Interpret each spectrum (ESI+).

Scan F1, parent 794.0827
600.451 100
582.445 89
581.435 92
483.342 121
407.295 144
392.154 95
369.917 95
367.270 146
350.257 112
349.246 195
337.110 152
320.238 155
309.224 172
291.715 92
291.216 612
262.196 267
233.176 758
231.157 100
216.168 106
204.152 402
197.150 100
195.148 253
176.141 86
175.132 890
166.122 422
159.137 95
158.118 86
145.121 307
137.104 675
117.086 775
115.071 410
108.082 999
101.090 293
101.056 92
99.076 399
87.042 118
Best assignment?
By mass alone: 158.118 C8H16NO2+, 87.042 C4H7O2+. Formula: undetermined. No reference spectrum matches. Retention time: 6.3 min.

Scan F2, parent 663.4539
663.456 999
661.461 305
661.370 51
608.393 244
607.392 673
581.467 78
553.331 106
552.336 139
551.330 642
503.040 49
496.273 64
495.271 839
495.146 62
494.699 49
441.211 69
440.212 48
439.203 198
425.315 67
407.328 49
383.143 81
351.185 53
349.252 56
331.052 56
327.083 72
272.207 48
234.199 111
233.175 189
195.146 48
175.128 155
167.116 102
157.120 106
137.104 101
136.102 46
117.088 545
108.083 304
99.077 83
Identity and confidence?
The ion is C42H64O4P+. Retention time: 6.3 min.

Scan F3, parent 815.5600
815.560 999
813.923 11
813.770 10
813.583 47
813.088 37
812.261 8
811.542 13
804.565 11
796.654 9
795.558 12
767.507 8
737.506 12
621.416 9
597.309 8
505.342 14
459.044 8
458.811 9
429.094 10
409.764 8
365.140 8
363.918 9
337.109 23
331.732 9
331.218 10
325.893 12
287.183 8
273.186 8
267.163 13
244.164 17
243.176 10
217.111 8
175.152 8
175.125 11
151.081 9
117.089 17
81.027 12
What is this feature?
Best ion formula, uncertain: C46H81NaO8P+. Another ion of the same compound would help confirm this. Retention time: 6.4 min.

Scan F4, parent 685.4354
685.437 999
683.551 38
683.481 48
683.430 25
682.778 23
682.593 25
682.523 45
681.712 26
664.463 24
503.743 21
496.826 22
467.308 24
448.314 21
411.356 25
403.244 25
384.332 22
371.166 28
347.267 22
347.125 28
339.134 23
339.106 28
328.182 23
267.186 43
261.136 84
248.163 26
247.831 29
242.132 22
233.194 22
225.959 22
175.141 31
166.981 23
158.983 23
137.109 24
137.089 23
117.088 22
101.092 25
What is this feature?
The ion is C42H63NaO4P+. Another ion of the same compound would help confirm this. Retention time: 6.4 min.

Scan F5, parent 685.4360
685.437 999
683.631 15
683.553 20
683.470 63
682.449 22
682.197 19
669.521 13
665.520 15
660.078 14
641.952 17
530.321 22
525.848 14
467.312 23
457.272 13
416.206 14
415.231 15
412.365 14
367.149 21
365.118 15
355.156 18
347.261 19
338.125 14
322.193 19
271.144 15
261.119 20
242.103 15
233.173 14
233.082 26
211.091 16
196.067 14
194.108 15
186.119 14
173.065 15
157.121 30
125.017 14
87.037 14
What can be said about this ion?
The ion is C42H63NaO4P+. Another ion of the same compound would help confirm this. Retention time: 6.4 min.

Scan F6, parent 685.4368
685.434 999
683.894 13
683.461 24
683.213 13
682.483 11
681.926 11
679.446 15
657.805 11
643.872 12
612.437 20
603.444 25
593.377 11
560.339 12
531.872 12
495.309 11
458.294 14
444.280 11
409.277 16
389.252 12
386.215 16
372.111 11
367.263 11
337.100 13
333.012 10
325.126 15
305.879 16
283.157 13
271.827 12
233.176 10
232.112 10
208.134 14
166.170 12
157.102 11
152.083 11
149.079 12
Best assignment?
The ion is C42H63NaO4P+. Another ion of the same compound would help confirm this. Retention time: 6.4 min.

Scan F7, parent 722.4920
685.438 209
665.462 94
664.457 402
663.454 999 C42H64O4P+ loss of C2H5NO
608.390 123
607.390 385 C38H56O4P+
552.331 102
551.330 226 C34H48O4P+
496.268 78
495.267 296 C30H40O4P+
439.201 47 C26H32O4P+
383.144 49
117.088 56
Identity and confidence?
Best ion formula, uncertain: C44H69NO5P+. Estimated probability 0.58. Retention time: 6.4 min.

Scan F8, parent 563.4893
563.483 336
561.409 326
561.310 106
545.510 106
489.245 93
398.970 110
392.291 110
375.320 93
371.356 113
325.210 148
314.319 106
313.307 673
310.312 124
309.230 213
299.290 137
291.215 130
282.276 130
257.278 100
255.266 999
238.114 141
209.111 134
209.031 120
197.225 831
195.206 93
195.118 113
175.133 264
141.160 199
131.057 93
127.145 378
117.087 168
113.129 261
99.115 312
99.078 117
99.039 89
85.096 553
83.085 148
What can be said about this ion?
The ion is C32H67O7+. A better scan would help confirm this. Retention time: 6.4 min.

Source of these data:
Organism or sample type: Homo sapiens
Acquired on: maXis
This injection: clinical group: healthy; material: skin
Data set: DrugMetabolism
